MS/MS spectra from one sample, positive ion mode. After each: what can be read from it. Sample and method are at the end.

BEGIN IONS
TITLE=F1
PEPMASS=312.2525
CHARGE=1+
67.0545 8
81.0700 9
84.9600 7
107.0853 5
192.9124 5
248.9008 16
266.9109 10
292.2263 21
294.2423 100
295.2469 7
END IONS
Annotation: Ion C18H34NO3+, likely [M+H]+ of C18H33NO3; structure open. tR 329 s.
Fragment ions: m/z 294.2423 C18H32NO2+ loss of H2O; m/z 107.0853 C8H11+; m/z 81.0700 C6H9+; m/z 67.0545 C5H7+

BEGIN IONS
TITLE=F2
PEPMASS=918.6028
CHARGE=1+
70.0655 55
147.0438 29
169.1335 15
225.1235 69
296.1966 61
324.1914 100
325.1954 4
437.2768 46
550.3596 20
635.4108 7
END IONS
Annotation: Fragments with one fitting formula: 169.1335 C9H17N2O+, 70.0655 C4H8N+. tR 329 s.

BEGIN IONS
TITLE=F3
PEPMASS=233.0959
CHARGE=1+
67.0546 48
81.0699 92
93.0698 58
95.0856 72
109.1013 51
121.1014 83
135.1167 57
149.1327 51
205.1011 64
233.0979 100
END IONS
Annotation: Ion formula probably C17H13O+. tR 339 s.

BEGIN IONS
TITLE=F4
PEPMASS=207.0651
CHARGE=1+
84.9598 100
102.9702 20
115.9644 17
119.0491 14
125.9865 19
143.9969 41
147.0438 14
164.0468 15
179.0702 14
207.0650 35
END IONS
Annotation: Ion formula probably C11H11O4+. Some main peaks are unassigned, so the spectrum may be mixed. tR 342 s.

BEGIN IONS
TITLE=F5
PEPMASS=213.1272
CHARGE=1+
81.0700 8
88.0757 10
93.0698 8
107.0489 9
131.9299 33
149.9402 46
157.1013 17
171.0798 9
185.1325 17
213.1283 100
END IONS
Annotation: Ion formula probably C15H17O+. tR 343 s.
Fragment ions: m/z 213.1283 C15H17O+ (precursor); m/z 185.1325 C14H17+ loss of CO; m/z 171.0798 C12H11O+ loss of C3H6; m/z 157.1013 C12H13+ loss of C3H4O; m/z 107.0489 C7H7O+; m/z 93.0698 C7H9+; m/z 81.0700 C6H9+

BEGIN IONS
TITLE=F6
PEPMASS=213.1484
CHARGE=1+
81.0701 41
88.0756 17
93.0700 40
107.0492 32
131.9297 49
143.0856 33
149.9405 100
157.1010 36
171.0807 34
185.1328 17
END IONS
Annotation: Ion formula C12H21O3+; adduct and structure open. This scan alone may not settle the call. tR 345 s.
Fragment ions: m/z 143.0856 C11H11+ loss of CH10O3; m/z 107.0492 C7H7O+; m/z 93.0700 C7H9+; m/z 81.0701 C6H9+
Possible structures for C12H22O4 [M+H-H2O]+ (probability): 0.11 Dodecanedioic acid, O=C(O)CCCCCCCCCCC(=O)O; 0.89 other

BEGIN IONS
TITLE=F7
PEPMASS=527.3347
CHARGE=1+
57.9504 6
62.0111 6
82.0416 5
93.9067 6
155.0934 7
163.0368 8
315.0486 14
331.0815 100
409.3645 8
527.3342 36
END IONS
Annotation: Ion formula probably C30H48NaO6+. Some main peaks are unassigned, so the spectrum may be mixed. tR 346 s.

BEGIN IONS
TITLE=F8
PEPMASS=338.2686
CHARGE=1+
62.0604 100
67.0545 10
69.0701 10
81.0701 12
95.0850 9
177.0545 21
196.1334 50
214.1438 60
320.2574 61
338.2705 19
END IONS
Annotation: Tentatively the lipid NAE 18:3;O (C20H35NO3, [M+H]+). tR 347 s.
Fragment ions: m/z 338.2705 C20H36NO3+ (precursor); m/z 320.2574 C20H34NO2+ loss of H2O; m/z 214.1438 C11H20NO3+; m/z 196.1334 C11H18NO2+; m/z 95.0850 C7H11+; m/z 81.0701 C6H9+; m/z 69.0701 C5H9+; m/z 67.0545 C5H7+; m/z 62.0604 C2H8NO+

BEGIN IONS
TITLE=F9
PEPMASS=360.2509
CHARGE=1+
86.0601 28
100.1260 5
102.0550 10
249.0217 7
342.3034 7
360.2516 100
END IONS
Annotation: Tentatively the lipid NAE 18:3;O (C20H35NO3, [M+Na]+). This ion alone may not settle the call. tR 348 s.
Fragment ions: m/z 360.2516 C20H35NNaO3+ (precursor); m/z 102.0550 C4H8NO2+; m/z 86.0601 C4H8NO+

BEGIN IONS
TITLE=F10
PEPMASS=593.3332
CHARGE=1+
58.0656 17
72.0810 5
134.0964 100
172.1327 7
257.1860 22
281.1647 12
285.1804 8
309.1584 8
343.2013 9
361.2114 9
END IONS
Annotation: [M+H]+ of C33H44N4O6; probably Acremonamide, CC(C)C1NC(=O)C(C(C)C)OC(=O)C(C)N(C)C(=O)C(Cc2ccccc2)NC(=O)C(Cc2ccccc2)N(C)C1=O or a near isomer. Likely class: Peptidomimetics. tR 358 s.
Fragment ions: m/z 361.2114 C20H29N2O4+; m/z 343.2013 C20H27N2O3+; m/z 285.1804 C14H25N2O4+; m/z 281.1647 C18H21N2O+; m/z 257.1860 C13H25N2O3+; m/z 172.1327 C9H18NO2+; m/z 134.0964 C9H12N+; m/z 72.0810 C4H10N+; m/z 58.0656 C3H8N+
Possible structures for C33H44N4O6 [M+H]+ (probability): 0.75 Acremonamide, CC(C)C1NC(=O)C(C(C)C)OC(=O)C(C)N(C)C(=O)C(Cc2ccccc2)NC(=O)C(Cc2ccccc2)N(C)C1=O; 0.25 other

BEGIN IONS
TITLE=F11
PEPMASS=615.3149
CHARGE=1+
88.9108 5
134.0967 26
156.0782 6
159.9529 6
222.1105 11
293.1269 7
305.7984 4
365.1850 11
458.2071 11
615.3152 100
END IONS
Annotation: Ion formula probably C33H44N4NaO6+. tR 358 s.
Fragment ions: m/z 615.3152 C33H44N4NaO6+ (precursor); m/z 458.2071 C27H28N3O4+; m/z 365.1850 C22H25N2O3+; m/z 293.1269 C16H18N2NaO2+; m/z 222.1105 C10H17NNaO3+; m/z 156.0782 C9H11NNa+; m/z 134.0967 C9H12N+
Possible structures for C33H44N4O6 [M+Na]+ (probability): 0.22 Acremonamide, CC(C)C1NC(=O)C(C(C)C)OC(=O)C(C)N(C)C(=O)C(Cc2ccccc2)NC(=O)C(Cc2ccccc2)N(C)C1=O; 0.78 other

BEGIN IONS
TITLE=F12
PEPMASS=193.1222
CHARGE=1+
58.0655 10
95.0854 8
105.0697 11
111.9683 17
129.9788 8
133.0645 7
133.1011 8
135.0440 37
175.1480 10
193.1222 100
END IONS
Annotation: Ion C12H17O2+, likely [M+H]+ of C12H16O2; structure open. tR 359 s.
Fragment ions: m/z 193.1222 C12H17O2+ (precursor); m/z 135.0440 C8H7O2+ loss of C4H10; m/z 133.1011 C10H13+ loss of C2H4O2; m/z 133.0645 C9H9O+ loss of C3H8O; m/z 105.0697 C8H9+ loss of C4H8O2; m/z 95.0854 C7H11+ loss of C5H6O2

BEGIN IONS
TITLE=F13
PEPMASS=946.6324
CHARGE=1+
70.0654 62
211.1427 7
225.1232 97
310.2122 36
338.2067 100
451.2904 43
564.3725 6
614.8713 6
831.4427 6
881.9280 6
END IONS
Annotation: Fragments with one fitting formula: 70.0654 C4H8N+. tR 360 s.

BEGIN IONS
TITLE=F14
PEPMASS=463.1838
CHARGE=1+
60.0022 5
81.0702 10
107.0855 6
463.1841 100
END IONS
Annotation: [M+Na]+ of C24H28N2O6, probably Diferuloyl putrescine, COc1cc(C=CC(=O)NCCCCNC(=O)C=Cc2ccc(O)c(OC)c2)ccc1O. Likely class: Cinnamic acids and derivatives. This ion alone may not settle the call. tR 364 s.
Fragment ions: m/z 463.1841 C24H28N2NaO6+ (precursor); m/z 107.0855 C8H11+; m/z 81.0702 C6H9+

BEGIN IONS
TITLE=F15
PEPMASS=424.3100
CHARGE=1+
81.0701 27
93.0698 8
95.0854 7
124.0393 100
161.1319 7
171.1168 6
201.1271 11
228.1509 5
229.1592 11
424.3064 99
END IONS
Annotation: Fragments with one fitting formula: 171.1168 C13H15+, 161.1319 C12H17+, 124.0393 C6H6NO2+, 95.0854 C7H11+, 93.0698 C7H9+, 81.0701 C6H9+. tR 371 s.

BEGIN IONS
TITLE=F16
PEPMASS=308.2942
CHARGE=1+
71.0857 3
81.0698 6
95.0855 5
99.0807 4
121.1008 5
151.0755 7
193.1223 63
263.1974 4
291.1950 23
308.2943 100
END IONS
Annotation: Ion formula C20H38NO+; adduct and structure open. This scan alone may not settle the call. tR 371 s.

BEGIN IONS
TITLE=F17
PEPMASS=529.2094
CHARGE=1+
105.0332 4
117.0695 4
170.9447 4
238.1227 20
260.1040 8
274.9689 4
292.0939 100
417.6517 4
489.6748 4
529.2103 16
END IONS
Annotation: Tentatively Asperphenamate, O=C(NC(COC(=O)C(Cc1ccccc1)NC(=O)c1ccccc1)Cc1ccccc1)c1ccccc1 (C32H30N2O4, [M+Na]+). Likely class: Carboxylic acids and derivatives. tR 375 s.
Fragment ions: m/z 529.2103 C32H30N2NaO4+ (precursor); m/z 292.0939 C16H15NNaO3+; m/z 260.1040 C16H15NNaO+; m/z 238.1227 C16H16NO+; m/z 117.0695 C9H9+; m/z 105.0332 C7H5O+
Possible structures for C32H30N2O4 [M+Na]+ (probability): 0.66 Asperphenamate, O=C(NC(COC(=O)C(Cc1ccccc1)NC(=O)c1ccccc1)Cc1ccccc1)c1ccccc1; 0.04 Aurantiamide benzoate, O=C(NC(Cc1ccccc1)C(=O)NC(COC(=O)c1ccccc1)Cc1ccccc1)c1ccccc1; 0.30 other

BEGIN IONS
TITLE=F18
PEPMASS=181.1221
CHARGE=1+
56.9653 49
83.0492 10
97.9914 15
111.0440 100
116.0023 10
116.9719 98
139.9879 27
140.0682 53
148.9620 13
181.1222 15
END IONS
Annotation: Ion formula C11H17O2+; adduct and structure open. Some main peaks are unassigned, so the spectrum may be mixed. tR 377 s.

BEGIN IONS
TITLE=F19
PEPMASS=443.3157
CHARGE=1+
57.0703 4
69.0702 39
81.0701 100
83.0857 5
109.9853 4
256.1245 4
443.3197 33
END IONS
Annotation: Ion C28H43O4+, likely [M+H]+ of C28H42O4; structure open. tR 392 s.
Fragment ions: m/z 443.3197 C28H43O4+ (precursor); m/z 83.0857 C6H11+; m/z 81.0701 C6H9+; m/z 69.0702 C5H9+

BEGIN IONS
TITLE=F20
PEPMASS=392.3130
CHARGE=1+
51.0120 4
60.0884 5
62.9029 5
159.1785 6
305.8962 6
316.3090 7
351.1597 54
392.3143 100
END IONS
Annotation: Ion formula probably C22H43NNaO3+. This scan alone may not settle the call. tR 397 s.

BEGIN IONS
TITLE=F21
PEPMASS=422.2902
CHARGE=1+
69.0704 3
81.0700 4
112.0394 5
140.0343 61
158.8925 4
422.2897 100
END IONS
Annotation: Ion C24H40NO5+, likely [M+H]+ of C24H39NO5; structure open. tR 400 s.
Fragment ions: m/z 422.2897 C24H40NO5+ (precursor); m/z 140.0343 C6H6NO3+; m/z 112.0394 C5H6NO2+; m/z 81.0700 C6H9+; m/z 69.0704 C5H9+

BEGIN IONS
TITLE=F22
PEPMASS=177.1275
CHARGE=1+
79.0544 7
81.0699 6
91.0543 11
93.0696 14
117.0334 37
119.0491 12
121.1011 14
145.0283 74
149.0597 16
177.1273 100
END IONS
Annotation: Ion formula C12H17O+; adduct and structure open. tR 401 s.

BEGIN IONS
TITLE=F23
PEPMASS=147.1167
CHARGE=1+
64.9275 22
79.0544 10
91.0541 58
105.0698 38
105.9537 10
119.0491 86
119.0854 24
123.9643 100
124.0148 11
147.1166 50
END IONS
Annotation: Ion formula probably C11H15+. tR 411 s.

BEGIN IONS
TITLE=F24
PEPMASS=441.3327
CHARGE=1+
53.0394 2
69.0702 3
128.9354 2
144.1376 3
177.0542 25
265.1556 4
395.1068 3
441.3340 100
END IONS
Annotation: Ion formula probably C27H46NaO3+. This scan alone may not settle the call. tR 412 s.

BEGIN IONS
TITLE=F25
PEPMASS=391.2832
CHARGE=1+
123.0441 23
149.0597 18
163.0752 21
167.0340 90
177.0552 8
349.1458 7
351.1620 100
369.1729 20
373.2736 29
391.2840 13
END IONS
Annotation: Ion C24H39O4+, likely [M+H]+ of C24H38O4; structure open. tR 412 s.
Fragment ions: m/z 391.2840 C24H39O4+ (precursor); m/z 373.2736 C24H37O3+ loss of H2O; m/z 177.0552 C10H9O3+; m/z 167.0340 C8H7O4+; m/z 163.0752 C10H11O2+; m/z 149.0597 C9H9O2+; m/z 123.0441 C7H7O2+
Possible structures for C24H38O4 [M+H]+ (probability): 0.21 D8'-Merulinic acid A, CCCCCCCCC=CCCCCCCCc1cc(O)cc(O)c1C(=O)O; 0.79 other

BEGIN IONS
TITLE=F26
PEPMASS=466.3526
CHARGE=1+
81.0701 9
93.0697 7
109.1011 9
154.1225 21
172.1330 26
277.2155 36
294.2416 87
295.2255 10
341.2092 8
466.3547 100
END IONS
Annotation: Ion formula C27H48NO5+; adduct and structure open. tR 413 s.
Fragment ions: m/z 466.3547 C27H48NO5+ (precursor); m/z 277.2155 C18H29O2+; m/z 172.1330 C9H18NO2+; m/z 154.1225 C9H16NO+; m/z 109.1011 C8H13+; m/z 93.0697 C7H9+; m/z 81.0701 C6H9+

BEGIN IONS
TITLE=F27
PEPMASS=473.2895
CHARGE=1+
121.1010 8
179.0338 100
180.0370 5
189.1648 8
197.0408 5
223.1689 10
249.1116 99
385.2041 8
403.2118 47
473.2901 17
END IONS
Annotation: Ion formula probably C28H41O6+. tR 416 s.
Fragment ions: m/z 473.2901 C28H41O6+ (precursor); m/z 403.2118 C23H31O6+ loss of C5H10; m/z 249.1116 C14H17O4+; m/z 223.1689 C14H23O2+; m/z 179.0338 C9H7O4+; m/z 121.1010 C9H13+
Possible structures for C28H40O6 [M+H]+ (probability): 0.13 CCC(C)C(=O)C(C)C1=CC(=O)C2=C(OC3(C)CCC4OC(C)(C)C(O)CCC4(C)C3C2)C1=O; 0.10 Cochlioquinone b, CCC(C)C(=O)C(C)C1=CC(=O)C2=C(OC3(C)CCC4OC(C(C)(C)O)CCC4(C)C3C2)C1=O; 0.77 other

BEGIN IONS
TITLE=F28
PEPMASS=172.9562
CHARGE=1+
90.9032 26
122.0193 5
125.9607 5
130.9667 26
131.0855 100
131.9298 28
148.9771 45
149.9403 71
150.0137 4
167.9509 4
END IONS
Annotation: Reads as inorganic or metal-containing ion. tR 418 s.

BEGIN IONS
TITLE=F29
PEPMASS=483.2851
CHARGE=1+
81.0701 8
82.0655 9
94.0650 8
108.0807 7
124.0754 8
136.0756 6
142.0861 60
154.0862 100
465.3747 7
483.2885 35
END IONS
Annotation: Tentative formulas, best first: C28H39N2O5+ (score 0.67, explains 79%). Assuming C28H39N2O5+: fragments: 154.0862 C8H12NO2+, 142.0861 C7H12NO2+, 136.0756 C8H10NO+, 124.0754 C7H10NO+, 108.0807 C7H10N+, 94.0650 C6H8N+, 82.0655 C5H8N+, 81.0701 C6H9+. tR 420 s.

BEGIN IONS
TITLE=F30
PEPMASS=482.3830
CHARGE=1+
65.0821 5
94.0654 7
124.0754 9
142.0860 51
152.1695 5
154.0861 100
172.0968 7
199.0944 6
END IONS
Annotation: Tentative formulas, best first: C28H52NO5+ (score 0.88, explains 79%). Assuming C28H52NO5+: fragment formulas: 172.0968 C8H14NO3+, 154.0861 C8H12NO2+, 142.0860 C7H12NO2+, 124.0754 C7H10NO+, 94.0654 C6H8N+. tR 422 s.

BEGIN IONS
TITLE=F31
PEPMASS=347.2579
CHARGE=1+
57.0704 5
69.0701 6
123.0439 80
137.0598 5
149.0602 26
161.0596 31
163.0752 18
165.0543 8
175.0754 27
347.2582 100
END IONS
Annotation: Tentatively 2,4-dihydroxy-6-pentadecylbenzoic acid, CCCCCCCCCCCCCCCc1cc(O)cc(O)c1C(=O)O or a related isomer (C22H36O4, [M+H-H2O]+). tR 429 s.
Fragment ions: m/z 347.2582 C22H35O3+ (precursor); m/z 175.0754 C11H11O2+; m/z 165.0543 C9H9O3+; m/z 163.0752 C10H11O2+; m/z 161.0596 C10H9O2+; m/z 149.0602 C9H9O2+; m/z 137.0598 C8H9O2+; m/z 123.0439 C7H7O2+; m/z 69.0701 C5H9+; m/z 57.0704 C4H9+
Possible structures for C22H36O4 [M+H-H2O]+ (probability): 0.55 2,4-dihydroxy-6-pentadecylbenzoic acid, CCCCCCCCCCCCCCCc1cc(O)cc(O)c1C(=O)O; 0.45 other

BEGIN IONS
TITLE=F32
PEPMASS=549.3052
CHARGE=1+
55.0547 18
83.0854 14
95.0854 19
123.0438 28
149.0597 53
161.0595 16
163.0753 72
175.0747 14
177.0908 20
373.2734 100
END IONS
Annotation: Ion formula probably C30H45O9+. tR 429 s.
Fragment ions: m/z 373.2734 C24H37O3+; m/z 177.0908 C11H13O2+; m/z 175.0747 C11H11O2+; m/z 163.0753 C10H11O2+; m/z 161.0595 C10H9O2+; m/z 149.0597 C9H9O2+; m/z 123.0438 C7H7O2+; m/z 95.0854 C7H11+; m/z 83.0854 C6H11+; m/z 55.0547 C4H7+

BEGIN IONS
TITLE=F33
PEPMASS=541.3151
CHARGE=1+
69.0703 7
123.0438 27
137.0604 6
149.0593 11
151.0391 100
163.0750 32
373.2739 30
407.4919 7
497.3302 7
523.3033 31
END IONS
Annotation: Ion C32H45O7+, likely [M+H]+ of C32H44O7; structure open. tR 430 s.
Fragment ions: m/z 373.2739 C24H37O3+; m/z 163.0750 C10H11O2+; m/z 151.0391 C8H7O3+; m/z 149.0593 C9H9O2+; m/z 137.0604 C8H9O2+; m/z 123.0438 C7H7O2+; m/z 69.0703 C5H9+
Possible structures for C32H44O7 [M+H]+ (probability): 0.15 CCCCCCCCC=CCCCCCCCc1cc(O)cc(O)c1C(=O)Oc1cc(C)c(C(=O)O)c(O)c1 (in silico); 0.85 other

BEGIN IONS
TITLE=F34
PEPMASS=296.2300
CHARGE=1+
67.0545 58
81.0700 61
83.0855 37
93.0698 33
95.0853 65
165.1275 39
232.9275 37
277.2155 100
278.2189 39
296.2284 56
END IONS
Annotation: Ion formula C18H31O3+; adduct and structure open. What was isolated is the M+1 isotope of that ion. tR 439 s.

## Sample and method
Source given for the study: C57BL/6N
Acquired on: Q Exactive
Preparation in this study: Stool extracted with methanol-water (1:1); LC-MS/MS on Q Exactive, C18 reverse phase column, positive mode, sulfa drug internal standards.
This injection: material: rodent bedding; method: C18 reverse phase, positive mode, Q Exactive; extract: methanol-water (1:1); latitude and longitude as deposited: 42.06 N, 87.67 W; time: pre sleep deprivation
Dataset: ONR Primary - Stool
Keywords: sleep, GNPS, ONR, Stool, Metabolomics
Repository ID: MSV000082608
